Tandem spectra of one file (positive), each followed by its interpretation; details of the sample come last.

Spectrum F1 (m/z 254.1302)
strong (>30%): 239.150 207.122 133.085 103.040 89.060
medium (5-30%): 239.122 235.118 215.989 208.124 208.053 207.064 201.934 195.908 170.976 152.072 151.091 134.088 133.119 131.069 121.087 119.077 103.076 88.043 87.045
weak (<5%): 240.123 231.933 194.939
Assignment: No formula scored well. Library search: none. Eluted at 113 s.

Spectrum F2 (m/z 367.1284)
strong (>30%): 321.123 [C19H17N2O3+ (CH2O2 lost)] 277.095 [C17H13N2O2+ (C3H6O3 lost)]
medium (5-30%): 323.136 322.126 278.101 251.081 [C15H11N2O2+ (C5H8O3 lost)] 233.070 [C15H9N2O+ (C5H10O4 lost)] 207.053 [C10H9NO4+•] 189.038 163.032
weak (<5%): 367.123 365.198 365.177 358.912 343.886 339.226 335.243 324.186 298.180 290.003 269.096 227.967 217.976 205.037 149.129 146.021 145.019 119.088
Assignment: Ion formula probably C20H19N2O5+. This scan alone may not settle the call. Estimated probability 0.82. Eluted at 129 s.

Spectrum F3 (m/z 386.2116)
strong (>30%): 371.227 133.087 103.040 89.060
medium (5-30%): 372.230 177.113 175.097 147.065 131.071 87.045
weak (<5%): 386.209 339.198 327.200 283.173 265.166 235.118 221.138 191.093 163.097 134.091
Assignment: Likely magnesium adduct ion: MgC13H34N2O9+. This scan alone may not settle the call. Estimated probability 0.60. Eluted at 151 s.

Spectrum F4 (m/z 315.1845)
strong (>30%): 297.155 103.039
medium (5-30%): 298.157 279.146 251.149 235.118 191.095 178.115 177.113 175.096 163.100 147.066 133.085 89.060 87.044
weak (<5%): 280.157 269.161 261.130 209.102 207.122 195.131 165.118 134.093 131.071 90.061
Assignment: Likely magnesium adduct ion: MgC15H31O3S+. Estimated probability 0.50. Eluted at 131 s.

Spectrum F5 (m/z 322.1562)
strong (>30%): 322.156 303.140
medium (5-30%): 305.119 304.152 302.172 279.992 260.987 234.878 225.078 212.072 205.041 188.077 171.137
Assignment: Ion formula probably C19H20N3O2+. This scan alone may not settle the call. Eluted at 118 s.

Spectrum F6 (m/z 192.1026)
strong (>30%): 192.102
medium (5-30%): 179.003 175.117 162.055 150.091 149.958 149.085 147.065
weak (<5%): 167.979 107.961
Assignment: Ion formula probably C11H14NO2+. This scan alone may not settle the call. Eluted at 144 s.

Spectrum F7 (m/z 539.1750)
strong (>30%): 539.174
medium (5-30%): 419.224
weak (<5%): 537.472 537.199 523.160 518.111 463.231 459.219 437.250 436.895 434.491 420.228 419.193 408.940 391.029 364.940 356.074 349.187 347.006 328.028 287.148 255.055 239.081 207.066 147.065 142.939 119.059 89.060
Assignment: Precursor loses SO3 to 459.219. Fragments with one fitting formula: 89.060 C4H9O2+. Commonly read as 89.060 (polyethylene glycol unit), though other structures fit. No formula scored well. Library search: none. Eluted at 145 s.

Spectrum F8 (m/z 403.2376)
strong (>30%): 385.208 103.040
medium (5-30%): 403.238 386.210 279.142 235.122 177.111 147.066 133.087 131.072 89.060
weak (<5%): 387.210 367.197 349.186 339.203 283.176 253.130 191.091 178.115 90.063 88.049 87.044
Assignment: Likely magnesium adduct ion: MgC14H36N4O6Na+. Estimated probability 0.73. Eluted at 152 s.

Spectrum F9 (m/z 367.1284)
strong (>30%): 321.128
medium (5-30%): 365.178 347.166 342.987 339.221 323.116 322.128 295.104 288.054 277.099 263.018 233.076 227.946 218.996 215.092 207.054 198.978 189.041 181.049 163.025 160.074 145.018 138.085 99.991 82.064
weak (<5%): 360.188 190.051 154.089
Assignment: Ion formula probably C20H19N2O5+. Eluted at 130 s.

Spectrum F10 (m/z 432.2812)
strong (>30%): 432.280 [C18H42NO10+ precursor] 415.254 [C18H39O10+ (NH3 lost)] 133.086 89.060 [C4H9O2+]
medium (5-30%): 416.255 221.141 177.113 [C8H17O4+]
weak (<5%): 417.260 371.227 327.205 283.176 265.165 131.071
Assignment: Likely Nonaethylene glycol, OCCOCCOCCOCCOCCOCCOCCOCCOCCO (C18H38O10, [M+NH4]+). Class: Organooxygen compounds. Estimated probability 0.87. Eluted at 155 s.
Candidates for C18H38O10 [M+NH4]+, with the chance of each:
- Nonaethylene glycol, OCCOCCOCCOCCOCCOCCOCCOCCOCCO 87%
- none of these 13%

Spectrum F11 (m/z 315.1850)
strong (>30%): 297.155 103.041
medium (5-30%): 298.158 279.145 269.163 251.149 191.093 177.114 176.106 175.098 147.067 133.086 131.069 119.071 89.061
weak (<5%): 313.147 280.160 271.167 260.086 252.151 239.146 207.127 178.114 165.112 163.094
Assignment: Likely magnesium adduct ion: MgC15H31O3S+. Estimated probability 0.50. Eluted at 130 s.

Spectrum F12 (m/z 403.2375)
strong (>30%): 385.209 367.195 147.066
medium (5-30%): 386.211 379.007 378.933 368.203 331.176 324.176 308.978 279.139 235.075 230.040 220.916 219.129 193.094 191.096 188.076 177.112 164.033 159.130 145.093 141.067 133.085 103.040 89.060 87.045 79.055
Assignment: Reads as metal adduct ion. Estimated probability 0.55. Eluted at 148 s.

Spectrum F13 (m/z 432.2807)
strong (>30%): 432.281 [C18H42NO10+ precursor] 415.254 [C18H39O10+ (NH3 lost)] 133.086 89.060 [C4H9O2+]
medium (5-30%): 416.258 221.138 [C10H21O5+] 177.113 [C8H17O4+]
weak (<5%): 417.259 371.226 327.202 265.165 227.106 134.090
Assignment: Likely Nonaethylene glycol, OCCOCCOCCOCCOCCOCCOCCOCCOCCO (C18H38O10, [M+NH4]+). Class: Organooxygen compounds. Estimated probability 0.87. Eluted at 156 s.
Candidates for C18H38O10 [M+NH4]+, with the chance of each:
- Nonaethylene glycol, OCCOCCOCCOCCOCCOCCOCCOCCOCCO 87%
- none of these 13%

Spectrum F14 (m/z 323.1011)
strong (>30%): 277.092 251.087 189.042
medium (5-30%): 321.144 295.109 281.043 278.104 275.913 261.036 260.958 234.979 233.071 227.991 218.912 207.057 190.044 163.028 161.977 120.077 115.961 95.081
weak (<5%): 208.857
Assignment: Ion formula probably C18H15N2O4+. This scan alone may not settle the call. Eluted at 110 s.

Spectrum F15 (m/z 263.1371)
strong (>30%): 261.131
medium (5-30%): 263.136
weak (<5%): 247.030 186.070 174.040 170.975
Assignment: Ion formula probably C12H20N2NaO3+. This ion alone may not settle the call. Eluted at 108 s.

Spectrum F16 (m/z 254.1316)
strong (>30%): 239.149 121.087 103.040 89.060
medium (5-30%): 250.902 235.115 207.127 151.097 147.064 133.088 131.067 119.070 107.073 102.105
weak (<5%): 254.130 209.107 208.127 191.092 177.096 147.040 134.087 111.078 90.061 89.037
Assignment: No formula scored well. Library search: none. Eluted at 112 s.

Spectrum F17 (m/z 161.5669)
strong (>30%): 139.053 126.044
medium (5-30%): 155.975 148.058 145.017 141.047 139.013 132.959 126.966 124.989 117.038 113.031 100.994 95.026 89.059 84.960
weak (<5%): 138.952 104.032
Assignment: No formula scored well. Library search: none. Eluted at 130 s.

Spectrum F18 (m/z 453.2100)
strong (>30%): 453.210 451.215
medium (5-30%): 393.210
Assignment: The ion is C18H38KO10+. This ion alone may not settle the call. Some main peaks are unassigned, so the spectrum may be mixed. Eluted at 157 s.

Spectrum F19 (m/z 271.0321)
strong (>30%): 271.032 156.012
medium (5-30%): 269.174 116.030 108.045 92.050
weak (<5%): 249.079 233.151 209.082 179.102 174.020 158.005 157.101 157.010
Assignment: sulfamethizole, Cc1nnc(NS(=O)(=O)c2ccc(N)cc2)s1; C9H10N4O2S2, [M+H]+. No standard was run. Eluted at 147 s.

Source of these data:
Organism: Homo sapiens
MS platform: maXis impact HD
Preparation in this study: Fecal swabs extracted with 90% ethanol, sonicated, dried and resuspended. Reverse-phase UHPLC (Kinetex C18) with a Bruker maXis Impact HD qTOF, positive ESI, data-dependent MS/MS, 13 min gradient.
Material: stool (fecal swab)
Method: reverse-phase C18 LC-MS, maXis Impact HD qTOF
Extract: 90% ethanol-water
Data set: American Gut Phase 1 - Metabolomics
Repository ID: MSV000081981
